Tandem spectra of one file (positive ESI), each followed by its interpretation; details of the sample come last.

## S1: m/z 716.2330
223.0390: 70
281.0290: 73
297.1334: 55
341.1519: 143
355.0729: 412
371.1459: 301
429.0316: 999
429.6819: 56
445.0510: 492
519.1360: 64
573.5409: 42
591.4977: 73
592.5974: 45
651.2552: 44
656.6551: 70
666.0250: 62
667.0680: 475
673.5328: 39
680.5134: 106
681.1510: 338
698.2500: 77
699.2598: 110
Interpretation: Reads as siloxane background ion. A better scan would help confirm this. Retention time: 15.4 min.

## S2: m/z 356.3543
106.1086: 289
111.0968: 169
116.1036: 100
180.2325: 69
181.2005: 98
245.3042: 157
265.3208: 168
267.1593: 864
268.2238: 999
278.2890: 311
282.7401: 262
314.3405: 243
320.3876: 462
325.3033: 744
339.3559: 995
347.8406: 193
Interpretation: Best ion formula, uncertain: C22H46NO2+. Much of the strong signal is not assigned to this ion. Retention time: 15.4 min.

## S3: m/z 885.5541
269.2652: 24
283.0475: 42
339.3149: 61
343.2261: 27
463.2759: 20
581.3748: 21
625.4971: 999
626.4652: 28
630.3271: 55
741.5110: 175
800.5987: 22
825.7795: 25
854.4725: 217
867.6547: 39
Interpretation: Best ion formula, uncertain: C47H82O13P+. A better scan would help confirm this. Retention time: 15.4 min.

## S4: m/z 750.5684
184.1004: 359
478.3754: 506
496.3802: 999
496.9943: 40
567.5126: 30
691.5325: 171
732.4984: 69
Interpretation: Likely formula C40H80NO9P ([M+H]+, ion C40H81NO9P+). Likely class: Glycerophospholipids. A better scan would help confirm this. Retention time: 15.5 min.
Peak formulas, by exact mass: 691.5325 = C38H76O8P+ loss of C2H5NO; 496.3802 = C25H55NO6P+

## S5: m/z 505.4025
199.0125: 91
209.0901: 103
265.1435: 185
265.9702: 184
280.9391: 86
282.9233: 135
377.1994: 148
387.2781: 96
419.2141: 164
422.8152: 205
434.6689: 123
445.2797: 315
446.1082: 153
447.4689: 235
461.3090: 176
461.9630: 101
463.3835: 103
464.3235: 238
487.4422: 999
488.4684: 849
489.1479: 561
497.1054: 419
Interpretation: Best ion formula, uncertain: C30H53N2O4+. A better scan would help confirm this. Much of the strong signal is not assigned to this ion. Retention time: 15.5 min.

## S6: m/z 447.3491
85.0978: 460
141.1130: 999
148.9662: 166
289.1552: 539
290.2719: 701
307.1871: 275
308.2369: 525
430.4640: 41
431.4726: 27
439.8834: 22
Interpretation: Best ion formula, uncertain: C28H47O4+. Much of the strong signal is not assigned to this ion. Retention time: 15.5 min.

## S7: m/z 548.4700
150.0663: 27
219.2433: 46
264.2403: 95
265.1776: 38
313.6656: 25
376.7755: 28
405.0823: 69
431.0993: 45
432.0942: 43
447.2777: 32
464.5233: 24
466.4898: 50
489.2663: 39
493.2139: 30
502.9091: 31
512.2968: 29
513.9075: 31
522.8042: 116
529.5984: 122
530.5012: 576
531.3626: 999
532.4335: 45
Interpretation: Best ion formula, uncertain: C34H62NO4+. A better scan would help confirm this. Much of the strong signal is not assigned to this ion. Retention time: 15.6 min.

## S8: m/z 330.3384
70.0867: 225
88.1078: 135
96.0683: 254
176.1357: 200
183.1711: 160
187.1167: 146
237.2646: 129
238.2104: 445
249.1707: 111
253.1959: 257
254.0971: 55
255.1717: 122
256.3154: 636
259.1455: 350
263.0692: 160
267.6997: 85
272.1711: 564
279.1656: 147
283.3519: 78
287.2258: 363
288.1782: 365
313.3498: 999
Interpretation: Best ion formula, uncertain: C20H44NO2+. Much of the strong signal is not assigned to this ion. Retention time: 15.6 min.

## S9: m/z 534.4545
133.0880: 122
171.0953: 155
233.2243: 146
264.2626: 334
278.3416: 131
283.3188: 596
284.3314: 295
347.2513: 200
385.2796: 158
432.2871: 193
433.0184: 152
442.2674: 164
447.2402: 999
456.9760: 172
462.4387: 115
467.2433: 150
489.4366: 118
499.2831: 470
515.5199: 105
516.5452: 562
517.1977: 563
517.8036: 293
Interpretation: Best ion formula, uncertain: C33H60NO4+. Much of the strong signal is not assigned to this ion. Retention time: 15.7 min.

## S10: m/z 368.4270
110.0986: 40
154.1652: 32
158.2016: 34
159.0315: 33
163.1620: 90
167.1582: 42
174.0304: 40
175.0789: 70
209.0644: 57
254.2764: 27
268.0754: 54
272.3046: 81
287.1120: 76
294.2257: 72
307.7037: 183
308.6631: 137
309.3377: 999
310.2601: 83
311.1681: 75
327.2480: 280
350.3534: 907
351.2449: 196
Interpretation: Best ion formula, uncertain: C25H54N+. Much of the strong signal is not assigned to this ion. Retention time: 15.7 min.

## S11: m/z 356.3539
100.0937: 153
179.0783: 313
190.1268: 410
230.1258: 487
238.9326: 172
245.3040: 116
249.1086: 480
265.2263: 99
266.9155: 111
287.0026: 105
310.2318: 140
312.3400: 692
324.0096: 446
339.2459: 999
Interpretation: Composition C22H46NO2+; not identified further. Retention time: 15.8 min.

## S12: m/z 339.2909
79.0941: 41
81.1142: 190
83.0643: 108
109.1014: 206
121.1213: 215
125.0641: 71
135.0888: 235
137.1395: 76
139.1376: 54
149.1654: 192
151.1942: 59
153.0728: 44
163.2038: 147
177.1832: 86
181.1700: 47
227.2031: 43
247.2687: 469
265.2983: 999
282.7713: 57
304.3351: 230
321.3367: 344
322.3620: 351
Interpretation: Composition C21H39O3+; not identified further. A better scan would help confirm this. Much of the strong signal is not assigned to this ion. Retention time: 15.8 min.

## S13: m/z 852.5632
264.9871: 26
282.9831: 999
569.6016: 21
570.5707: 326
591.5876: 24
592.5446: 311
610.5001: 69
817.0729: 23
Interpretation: Best ion formula, uncertain: C43H83NO13P+. A better scan would help confirm this. Retention time: 15.9 min.

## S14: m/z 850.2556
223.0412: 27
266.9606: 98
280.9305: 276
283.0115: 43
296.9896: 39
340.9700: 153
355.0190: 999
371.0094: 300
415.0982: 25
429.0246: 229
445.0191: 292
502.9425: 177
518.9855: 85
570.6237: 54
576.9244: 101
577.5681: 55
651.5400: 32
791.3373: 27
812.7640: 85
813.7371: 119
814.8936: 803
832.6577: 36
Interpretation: Reads as siloxane background ion. A better scan would help confirm this. Retention time: 15.9 min.

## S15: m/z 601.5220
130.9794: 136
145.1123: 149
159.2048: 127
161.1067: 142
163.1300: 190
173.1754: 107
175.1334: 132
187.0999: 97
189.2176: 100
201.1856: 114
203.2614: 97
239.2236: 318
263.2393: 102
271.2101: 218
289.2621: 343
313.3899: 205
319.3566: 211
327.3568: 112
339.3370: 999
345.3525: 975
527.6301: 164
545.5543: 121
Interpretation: Best ion formula, uncertain: C39H69O4+. Much of the strong signal is not assigned to this ion. Retention time: 16.0 min.

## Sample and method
Organism or sample type: Homo sapiens
Mass spectrometer: LTQ Orbitrap Velos
Study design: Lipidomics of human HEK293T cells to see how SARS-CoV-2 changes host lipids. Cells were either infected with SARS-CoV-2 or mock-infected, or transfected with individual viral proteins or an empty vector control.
Time: 48 h
Strain: HEK293T
Treatment: viral protein NSP9 plasmid
Material: cells
Project: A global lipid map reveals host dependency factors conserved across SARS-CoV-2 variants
